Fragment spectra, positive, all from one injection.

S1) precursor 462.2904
strong (>30%): 89.060 [C4H9O2+] 133.086
medium (5-30%): 57.034 [C3H5O+] 87.044 [C4H7O2+] 101.060 [C5H9O2+] 103.039 [C4H7O3+] 119.070 [C5H11O3+] 131.070 [C6H11O3+] 163.097 [C7H15O4+] 177.112 [C8H17O4+] 445.264 [C19H41O11+ loss of NH3]
weak (<5%): 75.044 [C3H7O2+]
What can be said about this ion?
Tentatively OCCOCCOCCOCCOCCOCCOCCOCCOCCOCO or a related isomer (C19H40O11, [M+NH4]+). Eluted at 2.5 min.
Chance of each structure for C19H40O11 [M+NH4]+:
OCCOCCOCCOCCOCCOCCOCCOCCOCC(O)CO (in silico): 0.08
OCCOCCOCCOCCOCCOCCOCCOCCOCCOCO: 0.03
something else: 0.89

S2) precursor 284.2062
strong (>30%): 73.065 [C4H9O+] 89.060 [C4H9O2+ loss of C8H21NO4] 117.091 [C6H13O2+ loss of C6H17NO4] 133.086 267.180 [C12H27O6+ loss of NH3]
medium (5-30%): 161.117 177.112 239.149 [C10H23O6+ loss of C2H7N]
What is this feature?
[M+NH4]+ of C12H26O6; best candidate, uncertain: 3,6,9,12,15-Pentaoxaheptadecan-1-ol, CCOCCOCCOCCOCCOCCO. Eluted at 2.5 min.
Chance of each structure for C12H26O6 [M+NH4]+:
3,6,9,12,15-Pentaoxaheptadecan-1-ol, CCOCCOCCOCCOCCOCCO: 0.62
something else: 0.38

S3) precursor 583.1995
strong (>30%): 89.060 [C4H9O2+] 583.201 [C23H36KN4O11+ (precursor)]
medium (5-30%): 87.044 [C4H7O2+] 125.000 [C4H6KO2+] 133.086 463.251
weak (<5%): 81.070 [C6H9+] 95.934 142.939 169.026 [C6H10KO3+] 499.820
What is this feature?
Best ion formula, uncertain: C23H36KN4O11+. This ion alone may not settle the call. Eluted at 2.5 min.

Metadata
Source: Homo sapiens
Mass spectrometer: Q Exactive
Study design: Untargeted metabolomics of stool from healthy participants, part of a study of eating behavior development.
Material: stool
Clinical group: healthy
Extract: ethanol-water (9:1)
Method: C18 RP-UHPLC, Q Exactive, positive mode
Dataset: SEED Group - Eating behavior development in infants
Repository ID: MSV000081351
